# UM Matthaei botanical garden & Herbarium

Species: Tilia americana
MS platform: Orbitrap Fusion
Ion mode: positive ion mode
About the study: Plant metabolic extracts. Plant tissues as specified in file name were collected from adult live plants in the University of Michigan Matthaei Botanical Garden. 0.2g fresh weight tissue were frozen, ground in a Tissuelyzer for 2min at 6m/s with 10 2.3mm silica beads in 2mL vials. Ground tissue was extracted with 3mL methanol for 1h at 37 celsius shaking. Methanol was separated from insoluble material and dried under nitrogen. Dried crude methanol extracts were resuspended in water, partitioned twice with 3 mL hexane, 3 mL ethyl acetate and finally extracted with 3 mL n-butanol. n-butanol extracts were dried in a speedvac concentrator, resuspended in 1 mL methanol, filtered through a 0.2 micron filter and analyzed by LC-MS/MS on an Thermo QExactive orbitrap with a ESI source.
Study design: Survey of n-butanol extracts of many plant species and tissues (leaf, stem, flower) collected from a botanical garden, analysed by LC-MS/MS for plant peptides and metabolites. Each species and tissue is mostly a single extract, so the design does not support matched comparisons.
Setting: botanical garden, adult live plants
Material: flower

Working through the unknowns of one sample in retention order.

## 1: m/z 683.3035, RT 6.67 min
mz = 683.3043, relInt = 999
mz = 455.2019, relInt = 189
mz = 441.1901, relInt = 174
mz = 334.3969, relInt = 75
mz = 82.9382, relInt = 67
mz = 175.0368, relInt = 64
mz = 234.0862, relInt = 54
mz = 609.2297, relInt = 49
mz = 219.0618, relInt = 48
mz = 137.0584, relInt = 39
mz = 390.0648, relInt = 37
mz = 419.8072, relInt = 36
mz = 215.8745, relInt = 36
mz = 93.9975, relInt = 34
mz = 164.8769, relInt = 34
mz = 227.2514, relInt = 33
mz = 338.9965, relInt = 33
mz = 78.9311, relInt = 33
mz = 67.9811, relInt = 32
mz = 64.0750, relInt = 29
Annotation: Best ion formula, uncertain: C35H48NaO12+. A better scan would help confirm this.

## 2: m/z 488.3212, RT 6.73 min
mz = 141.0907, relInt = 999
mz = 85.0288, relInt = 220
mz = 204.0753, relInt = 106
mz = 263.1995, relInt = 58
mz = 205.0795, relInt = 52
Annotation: Best ion formula, uncertain: C25H46NO8+. (p = 0.60).
Peak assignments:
m/z 263.1995 C17H27O2+
m/z 141.0907 C8H13O2+
m/z 85.0288 C4H5O2+

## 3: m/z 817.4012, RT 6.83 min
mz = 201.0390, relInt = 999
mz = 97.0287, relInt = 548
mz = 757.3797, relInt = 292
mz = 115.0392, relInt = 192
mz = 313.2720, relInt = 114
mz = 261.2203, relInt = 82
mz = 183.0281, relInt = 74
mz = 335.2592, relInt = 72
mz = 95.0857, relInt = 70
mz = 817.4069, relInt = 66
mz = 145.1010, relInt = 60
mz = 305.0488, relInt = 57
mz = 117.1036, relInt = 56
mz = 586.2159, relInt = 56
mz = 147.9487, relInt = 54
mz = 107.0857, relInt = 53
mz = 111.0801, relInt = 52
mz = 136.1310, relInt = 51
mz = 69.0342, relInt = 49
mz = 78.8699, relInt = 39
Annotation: Ion C41H62NaO15+, likely [M+Na]+ of C41H62O15; structure open. A better scan would help confirm this. (p = 0.87).
Peak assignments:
m/z 817.4069 C41H62NaO15+ (precursor)
m/z 335.2592 C21H35O3+
m/z 305.0488 C9H14NaO10+
m/z 201.0390 C8H9O6+
m/z 183.0281 C8H7O5+
m/z 145.1010 C11H13+
m/z 115.0392 C5H7O3+
m/z 111.0801 C7H11O+
m/z 107.0857 C8H11+
m/z 97.0287 C5H5O2+
m/z 95.0857 C7H11+
m/z 69.0342 C4H5O+

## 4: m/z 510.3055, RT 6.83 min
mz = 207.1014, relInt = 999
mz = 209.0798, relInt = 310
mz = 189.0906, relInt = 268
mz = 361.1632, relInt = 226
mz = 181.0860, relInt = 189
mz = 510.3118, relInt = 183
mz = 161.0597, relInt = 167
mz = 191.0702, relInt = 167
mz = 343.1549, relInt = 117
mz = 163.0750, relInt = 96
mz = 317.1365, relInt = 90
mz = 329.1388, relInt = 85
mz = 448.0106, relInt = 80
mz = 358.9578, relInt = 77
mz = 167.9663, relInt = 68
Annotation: Ion C27H44NO8+, likely [M+NH4]+ of C27H40O8; structure open. (p = 0.83).
Peak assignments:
m/z 510.3118 C27H44NO8+ (precursor)
m/z 207.1014 C12H15O3+
m/z 191.0702 C11H11O3+
m/z 189.0906 C12H13O2+
m/z 181.0860 C10H13O3+
m/z 163.0750 C10H11O2+
m/z 161.0597 C10H9O2+

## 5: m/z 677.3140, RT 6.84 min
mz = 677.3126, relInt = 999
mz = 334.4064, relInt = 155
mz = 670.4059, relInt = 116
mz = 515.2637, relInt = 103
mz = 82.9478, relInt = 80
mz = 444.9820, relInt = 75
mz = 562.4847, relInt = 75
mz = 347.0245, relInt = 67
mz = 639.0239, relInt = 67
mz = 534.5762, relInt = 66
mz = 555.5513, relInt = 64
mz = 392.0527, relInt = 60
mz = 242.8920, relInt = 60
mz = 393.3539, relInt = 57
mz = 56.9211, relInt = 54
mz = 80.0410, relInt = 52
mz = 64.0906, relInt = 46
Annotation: Best ion formula, uncertain: C33H50NaO13+. Another ion of the same compound would help confirm this.

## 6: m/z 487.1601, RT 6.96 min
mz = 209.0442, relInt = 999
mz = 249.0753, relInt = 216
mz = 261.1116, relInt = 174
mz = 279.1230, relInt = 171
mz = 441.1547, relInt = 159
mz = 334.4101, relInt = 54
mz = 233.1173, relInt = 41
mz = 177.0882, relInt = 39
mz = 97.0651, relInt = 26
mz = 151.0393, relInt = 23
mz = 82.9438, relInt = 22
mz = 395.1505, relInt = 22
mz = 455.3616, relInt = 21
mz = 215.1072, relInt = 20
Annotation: Ion C25H27O10+, likely [M+H]+ of C25H26O10; structure open. (p = 0.71).
Peak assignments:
m/z 441.1547 C24H25O8+ (CH2O2 lost)
m/z 279.1230 C15H19O5+
m/z 261.1116 C15H17O4+
m/z 249.0753 C13H13O5+
m/z 233.1173 C14H17O3+
m/z 209.0442 C10H9O5+

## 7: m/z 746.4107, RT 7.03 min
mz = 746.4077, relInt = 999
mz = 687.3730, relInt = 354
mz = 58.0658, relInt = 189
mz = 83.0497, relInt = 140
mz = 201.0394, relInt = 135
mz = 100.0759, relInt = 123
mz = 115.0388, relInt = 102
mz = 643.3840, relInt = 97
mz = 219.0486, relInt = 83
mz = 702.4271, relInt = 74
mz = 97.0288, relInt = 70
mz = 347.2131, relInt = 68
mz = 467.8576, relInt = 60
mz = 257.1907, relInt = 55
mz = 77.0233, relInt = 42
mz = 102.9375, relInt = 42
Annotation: Best ion formula, uncertain: C40H60NO12+. Another ion of the same compound would help confirm this. (p = 0.65).
Peak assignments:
m/z 746.4077 C40H60NO12+ (precursor)
m/z 687.3730 C38H55O11+ (C2H5NO lost)
m/z 643.3840 C37H55O9+ (C3H5NO3 lost)
m/z 257.1907 C18H25O+
m/z 201.0394 C8H9O6+
m/z 115.0388 C5H7O3+
m/z 100.0759 C5H10NO+
m/z 97.0288 C5H5O2+
m/z 83.0497 C5H7O+
m/z 77.0233 C2H5O3+
m/z 58.0658 C3H8N+

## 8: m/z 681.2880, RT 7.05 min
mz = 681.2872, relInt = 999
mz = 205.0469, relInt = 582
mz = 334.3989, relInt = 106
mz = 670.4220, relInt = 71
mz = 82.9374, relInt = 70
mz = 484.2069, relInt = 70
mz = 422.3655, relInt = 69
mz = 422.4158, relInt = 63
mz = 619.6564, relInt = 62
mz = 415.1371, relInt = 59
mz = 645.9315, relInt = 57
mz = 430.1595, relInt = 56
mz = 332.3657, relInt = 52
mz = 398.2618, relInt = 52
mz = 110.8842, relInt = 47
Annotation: Ion C35H46NaO12+, likely [M+Na]+ of C35H46O12; structure open. A better scan would help confirm this. (p = 0.72).
Peak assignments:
m/z 681.2872 C35H46NaO12+ (precursor)
m/z 484.2069 C25H33NaO8+•
m/z 205.0469 C9H10NaO4+

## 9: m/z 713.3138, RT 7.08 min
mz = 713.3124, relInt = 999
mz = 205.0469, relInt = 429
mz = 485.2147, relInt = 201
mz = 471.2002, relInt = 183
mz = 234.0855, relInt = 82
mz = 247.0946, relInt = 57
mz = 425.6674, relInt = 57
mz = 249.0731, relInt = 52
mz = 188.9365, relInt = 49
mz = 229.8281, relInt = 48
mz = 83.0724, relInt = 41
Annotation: Best ion formula, uncertain: C36H50NaO13+. (p = 0.58).
Peak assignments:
m/z 713.3124 C36H50NaO13+ (precursor)
m/z 485.2147 C25H34NaO8+
m/z 249.0731 C11H14NaO5+
m/z 247.0946 C12H16NaO4+
m/z 234.0855 C11H15NaO4+•
m/z 205.0469 C9H10NaO4+

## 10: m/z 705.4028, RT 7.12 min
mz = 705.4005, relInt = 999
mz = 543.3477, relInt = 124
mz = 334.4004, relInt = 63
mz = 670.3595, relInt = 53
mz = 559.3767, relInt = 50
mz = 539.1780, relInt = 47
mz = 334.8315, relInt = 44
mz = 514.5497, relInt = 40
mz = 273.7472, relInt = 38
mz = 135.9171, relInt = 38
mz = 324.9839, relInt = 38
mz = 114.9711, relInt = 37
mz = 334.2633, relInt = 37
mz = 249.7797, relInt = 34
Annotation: Best ion formula, uncertain: C39H59O11+. What was isolated is the M+2 isotope of that ion.

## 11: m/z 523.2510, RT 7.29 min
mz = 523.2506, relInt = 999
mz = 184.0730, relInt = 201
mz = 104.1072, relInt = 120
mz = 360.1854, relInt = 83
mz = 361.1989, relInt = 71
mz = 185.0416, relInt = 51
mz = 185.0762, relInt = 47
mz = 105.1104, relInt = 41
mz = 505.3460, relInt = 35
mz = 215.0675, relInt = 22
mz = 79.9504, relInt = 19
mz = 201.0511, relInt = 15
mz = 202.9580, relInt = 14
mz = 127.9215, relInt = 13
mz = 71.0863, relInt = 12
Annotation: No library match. Formula: undetermined. Precursor loses C6H10O5 to 361.1989. Small ions: 104.1072 C5H14NO+, 71.0863 C5H11+. Possible markers: 104.1072 (choline).

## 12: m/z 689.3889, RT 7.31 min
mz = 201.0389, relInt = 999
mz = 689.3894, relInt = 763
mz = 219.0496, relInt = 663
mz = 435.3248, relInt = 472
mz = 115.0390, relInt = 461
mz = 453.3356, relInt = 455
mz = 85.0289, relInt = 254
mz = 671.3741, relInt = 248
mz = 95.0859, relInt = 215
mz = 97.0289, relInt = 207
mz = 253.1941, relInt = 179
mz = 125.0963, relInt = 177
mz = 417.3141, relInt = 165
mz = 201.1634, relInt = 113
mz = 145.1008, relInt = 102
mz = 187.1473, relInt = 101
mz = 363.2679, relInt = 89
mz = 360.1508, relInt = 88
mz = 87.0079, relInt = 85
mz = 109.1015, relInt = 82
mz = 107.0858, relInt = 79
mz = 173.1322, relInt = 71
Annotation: Best ion formula, uncertain: C38H57O11+. (p = 0.51).
Peak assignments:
m/z 689.3894 C38H57O11+ (precursor)
m/z 453.3356 C30H45O3+
m/z 435.3248 C30H43O2+
m/z 417.3141 C30H41O+
m/z 363.2679 C26H35O+
m/z 253.1941 C19H25+
m/z 219.0496 C8H11O7+
m/z 201.1634 C15H21+
m/z 201.0389 C8H9O6+
m/z 173.1322 C13H17+
m/z 145.1008 C11H13+
m/z 125.0963 C8H13O+
m/z 115.0390 C5H7O3+
m/z 109.1015 C8H13+
m/z 107.0858 C8H11+
m/z 97.0289 C5H5O2+
m/z 95.0859 C7H11+
m/z 87.0079 C3H3O3+
m/z 85.0289 C4H5O2+

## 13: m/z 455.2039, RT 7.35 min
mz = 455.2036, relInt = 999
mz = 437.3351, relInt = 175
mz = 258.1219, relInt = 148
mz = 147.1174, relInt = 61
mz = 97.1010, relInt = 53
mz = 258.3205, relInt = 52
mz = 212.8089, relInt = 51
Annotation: Best ion formula, uncertain: C24H32NaO7+.

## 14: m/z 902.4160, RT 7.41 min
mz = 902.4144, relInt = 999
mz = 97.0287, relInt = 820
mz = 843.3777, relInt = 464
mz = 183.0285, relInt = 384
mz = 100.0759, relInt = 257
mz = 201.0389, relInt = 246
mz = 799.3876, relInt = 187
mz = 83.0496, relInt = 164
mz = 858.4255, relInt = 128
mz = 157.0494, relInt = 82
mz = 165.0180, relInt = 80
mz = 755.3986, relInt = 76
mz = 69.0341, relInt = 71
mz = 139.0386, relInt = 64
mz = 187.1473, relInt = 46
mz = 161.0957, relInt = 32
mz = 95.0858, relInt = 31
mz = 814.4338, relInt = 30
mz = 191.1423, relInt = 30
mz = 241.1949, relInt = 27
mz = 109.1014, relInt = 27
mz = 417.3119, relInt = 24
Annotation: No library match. Formula: undetermined. Precursor loses CO2 to 858.4255. Small ions: 100.0759 C5H10NO+, 97.0287 C5H5O2+, 83.0496 C5H7O+, 69.0341 C4H5O+.

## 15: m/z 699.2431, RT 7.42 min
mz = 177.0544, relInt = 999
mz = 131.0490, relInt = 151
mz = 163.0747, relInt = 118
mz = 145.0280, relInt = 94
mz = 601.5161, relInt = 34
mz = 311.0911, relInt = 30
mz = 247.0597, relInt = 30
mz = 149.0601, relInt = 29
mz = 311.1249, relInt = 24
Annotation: Best ion formula, uncertain: C39H39O12+. (p = 0.66).
Peak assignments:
m/z 177.0544 C10H9O3+
m/z 163.0747 C10H11O2+
m/z 145.0280 C9H5O2+
m/z 131.0490 C9H7O+

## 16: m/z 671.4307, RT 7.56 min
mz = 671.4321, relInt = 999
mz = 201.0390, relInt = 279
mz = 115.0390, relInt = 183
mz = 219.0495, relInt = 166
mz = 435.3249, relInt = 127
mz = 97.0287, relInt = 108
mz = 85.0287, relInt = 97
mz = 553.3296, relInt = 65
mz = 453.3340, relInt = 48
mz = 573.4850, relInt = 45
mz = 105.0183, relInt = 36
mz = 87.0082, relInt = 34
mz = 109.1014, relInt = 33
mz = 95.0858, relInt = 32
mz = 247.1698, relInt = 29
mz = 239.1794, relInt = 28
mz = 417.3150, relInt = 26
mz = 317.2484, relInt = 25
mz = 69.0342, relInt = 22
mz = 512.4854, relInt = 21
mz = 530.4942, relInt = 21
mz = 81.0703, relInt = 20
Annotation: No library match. Formula: undetermined. Small ions: 115.0390 C5H7O3+, 109.1014 C8H13+, 105.0183 C3H5O4+, 97.0287 C5H5O2+, 95.0858 C7H11+, 87.0082 C3H3O3+, 85.0287 C4H5O2+, 81.0703 C6H9+, 69.0342 C4H5O+.

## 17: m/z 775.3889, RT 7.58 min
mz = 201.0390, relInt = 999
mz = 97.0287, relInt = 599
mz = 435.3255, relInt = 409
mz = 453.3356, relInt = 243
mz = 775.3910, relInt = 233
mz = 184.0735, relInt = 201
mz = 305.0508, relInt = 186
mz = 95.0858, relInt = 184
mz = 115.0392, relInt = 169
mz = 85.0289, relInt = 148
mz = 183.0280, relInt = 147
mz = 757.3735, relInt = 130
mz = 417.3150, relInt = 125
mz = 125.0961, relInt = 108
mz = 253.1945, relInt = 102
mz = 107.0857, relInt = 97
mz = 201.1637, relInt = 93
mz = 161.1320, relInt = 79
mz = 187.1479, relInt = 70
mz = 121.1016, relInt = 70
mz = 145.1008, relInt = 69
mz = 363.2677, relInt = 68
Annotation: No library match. Formula: undetermined. Small ions: 161.1320 C12H17+, 145.1008 C11H13+, 121.1016 C9H13+, 115.0392 C5H7O3+, 107.0857 C8H11+, 97.0287 C5H5O2+, 95.0858 C7H11+, 85.0289 C4H5O2+.

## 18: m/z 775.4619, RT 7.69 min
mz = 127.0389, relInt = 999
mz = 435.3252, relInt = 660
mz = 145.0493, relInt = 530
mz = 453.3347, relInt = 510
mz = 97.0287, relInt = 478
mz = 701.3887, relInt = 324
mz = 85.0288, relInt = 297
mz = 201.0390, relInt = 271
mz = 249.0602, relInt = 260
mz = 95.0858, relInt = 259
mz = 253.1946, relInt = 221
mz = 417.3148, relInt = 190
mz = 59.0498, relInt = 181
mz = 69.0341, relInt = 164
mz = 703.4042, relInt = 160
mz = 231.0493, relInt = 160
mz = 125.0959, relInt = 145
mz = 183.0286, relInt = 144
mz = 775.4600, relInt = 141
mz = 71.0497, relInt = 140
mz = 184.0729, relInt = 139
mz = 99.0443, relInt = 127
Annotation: Best ion formula, uncertain: C43H67O12+. (p = 0.65).
Peak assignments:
m/z 775.4600 C43H67O12+ (precursor)
m/z 703.4042 C39H59O11+ (C4H8O lost)
m/z 701.3887 C39H57O11+ (C4H10O lost)
m/z 453.3347 C30H45O3+
m/z 435.3252 C30H43O2+
m/z 417.3148 C30H41O+
m/z 253.1946 C19H25+
m/z 249.0602 C9H13O8+
m/z 231.0493 C9H11O7+
m/z 201.0390 C8H9O6+
m/z 184.0729 C9H12O4+•
m/z 183.0286 C8H7O5+
m/z 145.0493 C6H9O4+
m/z 127.0389 C6H7O3+
m/z 125.0959 C8H13O+
m/z 99.0443 C5H7O2+
m/z 97.0287 C5H5O2+
m/z 95.0858 C7H11+
m/z 85.0288 C4H5O2+
m/z 71.0497 C4H7O+
m/z 69.0341 C4H5O+
m/z 59.0498 C3H7O+

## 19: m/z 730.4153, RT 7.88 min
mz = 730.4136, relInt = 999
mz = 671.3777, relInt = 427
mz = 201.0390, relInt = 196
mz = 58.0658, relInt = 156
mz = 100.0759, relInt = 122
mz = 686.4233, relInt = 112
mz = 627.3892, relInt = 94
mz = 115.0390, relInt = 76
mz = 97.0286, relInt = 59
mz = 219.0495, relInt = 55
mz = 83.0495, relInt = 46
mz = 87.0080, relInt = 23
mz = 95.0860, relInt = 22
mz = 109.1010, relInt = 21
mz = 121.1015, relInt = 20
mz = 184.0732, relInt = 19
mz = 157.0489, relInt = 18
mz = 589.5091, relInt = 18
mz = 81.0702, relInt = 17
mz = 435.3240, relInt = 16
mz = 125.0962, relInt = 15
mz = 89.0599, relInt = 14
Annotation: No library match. Candidate ion formulas, none certain: C40H60NO11+, score 0.48; C33H65NO14P+, score 0.10. Small ions: 115.0390 C5H7O3+, 100.0759 C5H10NO+, 97.0286 C5H5O2+, 95.0860 C7H11+, 87.0080 C3H3O3+, 83.0495 C5H7O+, 58.0658 C3H8N+.

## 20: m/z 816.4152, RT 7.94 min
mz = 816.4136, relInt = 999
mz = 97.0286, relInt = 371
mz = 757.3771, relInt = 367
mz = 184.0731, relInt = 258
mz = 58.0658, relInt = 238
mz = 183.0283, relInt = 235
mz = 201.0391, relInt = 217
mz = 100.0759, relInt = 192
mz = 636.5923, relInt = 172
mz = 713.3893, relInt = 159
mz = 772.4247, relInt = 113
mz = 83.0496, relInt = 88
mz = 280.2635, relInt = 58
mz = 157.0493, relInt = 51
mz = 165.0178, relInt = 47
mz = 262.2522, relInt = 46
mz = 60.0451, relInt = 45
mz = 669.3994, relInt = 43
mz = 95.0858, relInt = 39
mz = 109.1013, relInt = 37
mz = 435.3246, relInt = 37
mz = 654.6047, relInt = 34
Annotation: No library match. Formula: undetermined. Precursor loses CO2 to 772.4247. Small ions: 109.1013 C8H13+, 100.0759 C5H10NO+, 97.0286 C5H5O2+, 95.0858 C7H11+, 83.0496 C5H7O+, 60.0451 C2H6NO+, 58.0658 C3H8N+.

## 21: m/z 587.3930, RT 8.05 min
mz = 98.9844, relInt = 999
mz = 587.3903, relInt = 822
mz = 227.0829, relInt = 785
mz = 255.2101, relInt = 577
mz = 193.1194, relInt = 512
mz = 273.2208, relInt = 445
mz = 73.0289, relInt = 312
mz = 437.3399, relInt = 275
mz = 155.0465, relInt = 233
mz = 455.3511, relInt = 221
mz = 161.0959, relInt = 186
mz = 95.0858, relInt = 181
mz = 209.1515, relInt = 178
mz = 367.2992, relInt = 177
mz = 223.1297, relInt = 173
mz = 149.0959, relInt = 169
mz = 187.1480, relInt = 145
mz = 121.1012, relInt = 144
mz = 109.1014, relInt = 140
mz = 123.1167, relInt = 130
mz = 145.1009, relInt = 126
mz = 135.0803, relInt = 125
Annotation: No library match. Candidate ion formulas, none certain: C33H56NaO7+, score 0.15. Precursor loses C5H8O4 to 455.3511. Small ions: 145.1009 C11H13+, 123.1167 C9H15+, 121.1012 C9H13+, 109.1014 C8H13+, 95.0858 C7H11+, 73.0289 C3H5O2+.

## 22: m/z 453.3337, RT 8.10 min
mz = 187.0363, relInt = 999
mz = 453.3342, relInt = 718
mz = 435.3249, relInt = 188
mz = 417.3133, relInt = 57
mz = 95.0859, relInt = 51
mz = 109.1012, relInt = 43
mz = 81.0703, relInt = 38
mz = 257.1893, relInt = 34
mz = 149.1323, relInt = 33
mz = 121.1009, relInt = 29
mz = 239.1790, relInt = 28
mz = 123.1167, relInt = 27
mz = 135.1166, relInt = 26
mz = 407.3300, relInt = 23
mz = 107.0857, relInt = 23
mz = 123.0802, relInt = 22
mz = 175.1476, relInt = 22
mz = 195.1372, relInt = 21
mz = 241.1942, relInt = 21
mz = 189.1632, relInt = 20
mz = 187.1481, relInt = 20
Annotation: Best ion formula, uncertain: C28H46NaO3+. (p = 0.57).
Peak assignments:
m/z 453.3342 C28H46NaO3+ (precursor)
m/z 435.3249 C28H44NaO2+ (H2O lost)
m/z 187.0363 C9H8NaO3+
m/z 109.1012 C8H13+
m/z 95.0859 C7H11+
